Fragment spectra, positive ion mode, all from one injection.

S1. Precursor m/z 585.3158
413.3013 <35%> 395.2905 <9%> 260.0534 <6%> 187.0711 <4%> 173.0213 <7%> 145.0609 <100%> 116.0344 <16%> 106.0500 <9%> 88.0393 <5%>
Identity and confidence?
Likely formula C25H49N2O11P ([M+H]+, ion C25H50N2O11P+). Class: Carboxylic acids and derivatives. Estimated probability 0.74. Retention 585 s.
Peak formulas, by exact mass: 88.0393 = C3H6NO2+ | 106.0500 = C3H8NO3+ | 116.0344 = C4H6NO3+ | 145.0609 = C5H9N2O3+ | 173.0213 = C3H10O6P+ | 187.0711 = C7H11N2O4+ | 260.0534 = C6H15NO8P+ | 395.2905 = C22H39N2O4+ | 413.3013 = C22H41N2O5+
Chance of each structure for C25H49N2O11P [M+H]+: 0.15 CC(C)CCCCCCCCCCCC(O)CC(=O)NCC(=O)NC(COP(=O)(O)OCC(O)CO)C(=O)O (in silico) | 0.85 other

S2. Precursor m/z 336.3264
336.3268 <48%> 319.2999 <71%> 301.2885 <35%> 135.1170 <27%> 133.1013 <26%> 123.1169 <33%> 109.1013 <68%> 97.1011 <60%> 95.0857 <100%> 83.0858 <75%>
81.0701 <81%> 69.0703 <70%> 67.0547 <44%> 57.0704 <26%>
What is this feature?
A weak lead: FA 22:2 amide, C22H41NO, [M+H]+. Estimated probability 0.61. Retention 698 s.
Peak formulas, by exact mass: 57.0704 = C4H9+ | 67.0547 = C5H7+ | 69.0703 = C5H9+ | 81.0701 = C6H9+ | 83.0858 = C6H11+ | 95.0857 = C7H11+ | 97.1011 = C7H13+ | 109.1013 = C8H13+ | 123.1169 = C9H15+ | 133.1013 = C10H13+ | 135.1170 = C10H15+ | 301.2885 = C22H37+ loss of H2O + NH3 | 319.2999 = C22H39O+ loss of NH3 | 336.3268 = C22H42NO+ (precursor)

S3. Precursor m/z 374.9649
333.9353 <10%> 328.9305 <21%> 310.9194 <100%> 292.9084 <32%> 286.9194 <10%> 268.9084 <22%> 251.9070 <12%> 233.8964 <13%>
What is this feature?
Reads as inorganic or metal-containing ion. Estimated probability 0.80. Retention 845 s.

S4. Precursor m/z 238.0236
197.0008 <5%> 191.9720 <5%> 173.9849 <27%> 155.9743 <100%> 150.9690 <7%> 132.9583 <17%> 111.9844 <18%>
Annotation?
Reads as inorganic or metal-containing ion. Estimated probability 0.80. Retention 859 s.

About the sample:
Sample origin: Parabacteroides distasonis
Mass spectrometer: Q Exactive
Medium: PBS 1x enriched with chemical compounds
Setting: anaerobic
Time: 72 h
Extract: methanol-water 1:1
Method: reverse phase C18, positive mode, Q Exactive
Material: bacterial culture
Data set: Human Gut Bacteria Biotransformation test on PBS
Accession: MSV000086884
